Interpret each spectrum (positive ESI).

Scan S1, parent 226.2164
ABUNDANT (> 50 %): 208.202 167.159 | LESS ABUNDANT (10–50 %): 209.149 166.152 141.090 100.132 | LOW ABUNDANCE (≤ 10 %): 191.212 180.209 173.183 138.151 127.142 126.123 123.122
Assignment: Tentative composition C14H28NO+. Some main peaks are unassigned, so the spectrum may be mixed. It comes off at 21.1 min.

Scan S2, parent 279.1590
ABUNDANT (> 50 %): 149.023 [C8H5O3+] | LOW ABUNDANCE (≤ 10 %): 137.095 [C9H13O+] 135.117 [C10H15+] 123.116 [C9H15+] 121.101 [C9H13+] 109.101 [C8H13+] 95.085 [C7H11+]
Assignment: Ion C16H23O4+, likely [M+H]+ of C16H22O4; structure open. Estimated probability 0.94. It comes off at 23.4 min.
Possible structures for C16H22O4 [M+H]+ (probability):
- Dibutyl phthalate, CCCCOC(=O)c1ccccc1C(=O)OCCCC, p=0.30
- Diisobutyl phthalate, CC(C)COC(=O)c1ccccc1C(=O)OCC(C)C, p=0.07
- MEHP, CCCCC(CC)COC(=O)c1ccccc1C(=O)O, p=0.05
- other, p=0.58

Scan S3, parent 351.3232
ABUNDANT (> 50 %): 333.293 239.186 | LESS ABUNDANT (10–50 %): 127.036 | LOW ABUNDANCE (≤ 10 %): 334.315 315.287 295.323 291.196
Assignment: Tentative composition C19H39N6+. This scan alone may not settle the call. Some main peaks are unassigned, so the spectrum may be mixed. It comes off at 22.4 min.

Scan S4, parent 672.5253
ABUNDANT (> 50 %): 133.086 [C6H13O3+] | LESS ABUNDANT (10–50 %): 177.111 [C8H17O4+] 117.091 [C6H13O2+] | LOW ABUNDANCE (≤ 10 %): 489.354 111.116 [C8H15+] 97.101 [C7H13+]
Assignment: [M+NH4]+ of C34H70O11; a weak lead is CCCCCCCCCCCCCCOCCOCCOCCOCCOCCOCCOCCOCCOCCOCCO or something close to it. Class: Organooxygen compounds. Estimated probability 0.52. It comes off at 22.2 min.
Possible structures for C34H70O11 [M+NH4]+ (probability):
- CCCCCCCCCCCCCCOCCOCCOCCOCCOCCOCCOCCOCCOCCOCCO, p=0.32
- other, p=0.68

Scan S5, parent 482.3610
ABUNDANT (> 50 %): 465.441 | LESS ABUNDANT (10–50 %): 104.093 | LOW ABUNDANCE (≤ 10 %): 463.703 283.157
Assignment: Ion formula C24H53NO6P+; adduct and structure open. This scan alone may not settle the call. Some main peaks are unassigned, so the spectrum may be mixed. It comes off at 21.6 min.

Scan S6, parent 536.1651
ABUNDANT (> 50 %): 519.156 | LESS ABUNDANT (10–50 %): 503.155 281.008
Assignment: Likely siloxane background ion. This scan alone may not settle the call. Estimated probability 0.93. It comes off at 22.0 min.

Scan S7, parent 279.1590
ABUNDANT (> 50 %): 149.023 [C8H5O3+] | LOW ABUNDANCE (≤ 10 %): 261.220 123.116 [C9H15+] 109.101 [C8H13+] 95.085 [C7H11+]
Assignment: Ion C16H23O4+, likely [M+H]+ of C16H22O4; structure open. Class: Benzene and substituted derivatives. Estimated probability 0.96. It comes off at 21.2 min.
Possible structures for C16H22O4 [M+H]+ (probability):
- Dibutyl phthalate, CCCCOC(=O)c1ccccc1C(=O)OCCCC, p=0.30
- Diisobutyl phthalate, CC(C)COC(=O)c1ccccc1C(=O)OCC(C)C, p=0.07
- MEHP, CCCCC(CC)COC(=O)c1ccccc1C(=O)O, p=0.05
- other, p=0.58

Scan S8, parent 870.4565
ABUNDANT (> 50 %): 325.179 [C21H25O3+] 135.080 [C9H11O+] | LESS ABUNDANT (10–50 %): 609.319 [C39H45O6+] 569.288 [C36H41O6+] 285.148 [C18H21O3+] 173.095 [C12H13O+] 133.064 [C9H9O+] | LOW ABUNDANCE (≤ 10 %): 853.427 [C54H61O9+ (loss of NH3)] 457.236 [C30H33O4+] 307.262 [C20H35O2+] 191.106 [C12H15O2+] 107.049 [C7H7O+]
Assignment: Ion C54H64NO9+, likely [M+NH4]+ of C54H60O9; structure open. Class: Benzene and substituted derivatives. Estimated probability 0.82. It comes off at 21.2 min.
Possible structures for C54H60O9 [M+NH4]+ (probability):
- CC1(C)c2ccc(cc2)OCC(O)COc2ccc(cc2)C(C)(C)c2ccc(cc2)OCC(O)COc2ccc(cc2)C(C)(C)c2ccc(cc2)OCC(O)COc2ccc1cc2, p=0.16
- CC(C)(c1ccc(O)cc1)c1ccc(OCC(O)COc2ccc(C(C)(C)c3ccc(OCC(O)COc4ccc(C(C)(C)c5ccc(OCC6CO6)cc5)cc4)cc3)cc2)cc1 (in silico), p=0.06
- C=C(C)c1ccccc1OCC(O)COc1ccc(C(C)(C)c2ccc(OCC(O)COc3ccc(C(C)(C)c4ccc(OCC(O)COc5ccccc5)cc4)cc3)cc2)cc1 (in silico), p=0.03
- other, p=0.75

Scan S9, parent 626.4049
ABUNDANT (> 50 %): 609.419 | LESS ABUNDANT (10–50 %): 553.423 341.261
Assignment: Ion formula C37H56NO7+; adduct and structure open. This scan alone may not settle the call. Some main peaks are unassigned, so the spectrum may be mixed. It comes off at 22.0 min.

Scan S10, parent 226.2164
ABUNDANT (> 50 %): 226.216 [C14H28NO+ (precursor)] | LESS ABUNDANT (10–50 %): 167.154 100.112 [C6H14N+] | LOW ABUNDANCE (≤ 10 %): 168.174 [C11H22N+ (loss of C3H6O)] 166.158 [C11H20N+ (loss of C3H8O)] 155.117 150.127 143.118 141.127 [C9H17O+ (loss of C5H11N)] 123.117 [C9H15+] 122.096 [C8H12N+] 111.091
Assignment: Tentative composition C14H28NO+. This spectrum alone may not be enough to confirm it. Estimated probability 0.84. It comes off at 22.2 min.

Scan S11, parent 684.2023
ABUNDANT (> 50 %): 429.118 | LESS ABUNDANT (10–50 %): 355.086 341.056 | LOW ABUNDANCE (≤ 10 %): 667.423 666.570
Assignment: Likely siloxane background ion. This scan alone may not settle the call. Estimated probability 0.93. It comes off at 21.3 min.

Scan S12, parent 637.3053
ABUNDANT (> 50 %): 581.241 [C29H43O8P2+ (loss of C4H8)] | LESS ABUNDANT (10–50 %): 637.303 [C33H51O8P2+ (precursor)] 525.179 [C25H35O8P2+] 393.086 [C15H23O8P2+] | LOW ABUNDANCE (≤ 10 %): 469.117 [C21H27O8P2+] 337.023
Assignment: Tentative composition C33H51O8P2+. Another ion of the same compound would help confirm this. Estimated probability 0.64. It comes off at 23.0 min.

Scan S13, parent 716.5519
ABUNDANT (> 50 %): 133.086 [C6H13O3+] | LESS ABUNDANT (10–50 %): 177.111 [C8H17O4+] 117.091 [C6H13O2+] | LOW ABUNDANCE (≤ 10 %): 283.261 [C18H35O2+] 184.073 111.117 [C8H15+] 97.101 [C7H13+]
Assignment: [M+NH4]+ of C36H74O12; a weak lead is CCCCCCCCCCCCCCOCCOCCOCCOCCOCCOCCOCCOCCOCCOCCOCCO or something close to it. Estimated probability 0.52. It comes off at 21.9 min.
Possible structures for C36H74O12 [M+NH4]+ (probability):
- CCCCCCCCCCCCCCOCCOCCOCCOCCOCCOCCOCCOCCOCCOCCOCCO, p=0.44
- other, p=0.56

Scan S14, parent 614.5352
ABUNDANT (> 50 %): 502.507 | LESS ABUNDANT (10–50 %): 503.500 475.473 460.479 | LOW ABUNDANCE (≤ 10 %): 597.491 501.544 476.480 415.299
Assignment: Likely inorganic or metal-containing ion. Estimated probability 0.80. It comes off at 21.1 min.

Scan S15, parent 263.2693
ABUNDANT (> 50 %): 132.138 [C7H18NO+] | LESS ABUNDANT (10–50 %): 245.226 109.101 [C8H13+] 95.085 [C7H11+] | LOW ABUNDANCE (≤ 10 %): 137.132 [C10H17+] 123.117 [C9H15+] 121.101 [C9H13+]
Assignment: Tentative composition C14H35N2O2+. This scan alone may not settle the call. Estimated probability 0.72. It comes off at 21.6 min.

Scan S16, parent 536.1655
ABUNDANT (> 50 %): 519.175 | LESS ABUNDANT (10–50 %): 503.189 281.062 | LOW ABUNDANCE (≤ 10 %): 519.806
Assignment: Likely siloxane background ion. This scan alone may not settle the call. Estimated probability 0.93. It comes off at 23.0 min.

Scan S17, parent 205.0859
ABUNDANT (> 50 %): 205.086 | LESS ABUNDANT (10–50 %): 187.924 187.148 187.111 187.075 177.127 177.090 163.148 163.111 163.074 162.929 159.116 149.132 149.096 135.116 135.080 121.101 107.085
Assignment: Ion formula C12H13O3+; adduct and structure open. It comes off at 21.5 min.

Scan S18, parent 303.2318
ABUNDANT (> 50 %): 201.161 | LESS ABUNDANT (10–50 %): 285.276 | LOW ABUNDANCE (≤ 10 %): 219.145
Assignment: Tentative composition C20H31O2+. Some main peaks are unassigned, so the spectrum may be mixed. It comes off at 22.4 min.

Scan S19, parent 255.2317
ABUNDANT (> 50 %): 255.231 [C16H31O2+ (precursor)] | LOW ABUNDANCE (≤ 10 %): 237.220 [C16H29O+ (loss of H2O)] 237.182 219.210 [C16H27+ (loss of 2 H2O)] 196.189 195.185 195.138 163.148 149.132 139.112 [C9H15O+] 135.116 [C10H15+] 123.117 [C9H15+] 121.101 [C9H13+] 111.117 [C8H15+] 109.101 [C8H13+] 100.112 97.101 [C7H13+] 95.085 [C7H11+]
Assignment: Ion formula C16H31O2+; adduct and structure open. Estimated probability 1.00. It comes off at 21.4 min.

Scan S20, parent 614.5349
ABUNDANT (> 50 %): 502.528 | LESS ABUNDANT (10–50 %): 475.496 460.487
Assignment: Tentative composition C36H72NO6+. It comes off at 22.1 min.

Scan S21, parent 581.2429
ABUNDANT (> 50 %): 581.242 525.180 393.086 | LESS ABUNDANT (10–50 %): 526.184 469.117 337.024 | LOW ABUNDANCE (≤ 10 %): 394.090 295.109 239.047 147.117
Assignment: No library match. No confident formula. Mass differences fit C4H8 to 525.180. Low-mass fragments fit 147.117 C11H15+. It comes off at 23.1 min.

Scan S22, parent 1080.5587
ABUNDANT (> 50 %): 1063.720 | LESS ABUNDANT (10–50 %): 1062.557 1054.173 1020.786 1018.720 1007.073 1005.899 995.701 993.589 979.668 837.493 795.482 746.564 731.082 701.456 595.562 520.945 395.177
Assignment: Tentative composition C51H86NO23+. It comes off at 23.6 min.

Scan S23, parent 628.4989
ABUNDANT (> 50 %): 133.086 [C6H13O3+] | LESS ABUNDANT (10–50 %): 583.515 177.112 [C8H17O4+] | LOW ABUNDANCE (≤ 10 %): 309.278 [C20H37O2+] 117.091 [C6H13O2+] 111.117 [C8H15+] 97.101 [C7H13+]
Assignment: Ion C32H70NO10+, likely [M+NH4]+ of C32H66O10; structure open. Class: Organooxygen compounds. Estimated probability 0.99. It comes off at 22.5 min.
Possible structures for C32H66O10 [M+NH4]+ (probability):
- CCCCCCCCCCCCCCOCCOCCOCCOCCOCCOCCOCCOCCOCCO, p=0.30
- other, p=0.70

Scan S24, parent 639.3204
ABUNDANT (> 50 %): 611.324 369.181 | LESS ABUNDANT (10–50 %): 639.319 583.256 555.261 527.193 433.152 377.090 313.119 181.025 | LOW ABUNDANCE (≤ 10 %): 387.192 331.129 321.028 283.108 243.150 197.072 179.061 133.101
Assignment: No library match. No confident formula. Mass differences fit CO to 611.324, C4H8 to 583.256. Low-mass fragments fit 133.101 C10H13+. It comes off at 22.6 min.

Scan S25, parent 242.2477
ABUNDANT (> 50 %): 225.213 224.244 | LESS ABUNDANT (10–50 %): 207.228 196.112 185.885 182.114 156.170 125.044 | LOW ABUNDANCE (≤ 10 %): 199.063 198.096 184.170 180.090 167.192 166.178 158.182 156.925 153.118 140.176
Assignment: Tentative composition C15H32NO+. This scan alone may not settle the call. Some main peaks are unassigned, so the spectrum may be mixed. It comes off at 22.6 min.

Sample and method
Source: Homo sapiens
MS platform: LTQ Orbitrap Velos
Sample metadata: time: 12 h; method: lipidomics LC-MS/MS, HSST3 column, positive mode; material: primary lung fibroblasts; treatment: mock infection (control)
Study: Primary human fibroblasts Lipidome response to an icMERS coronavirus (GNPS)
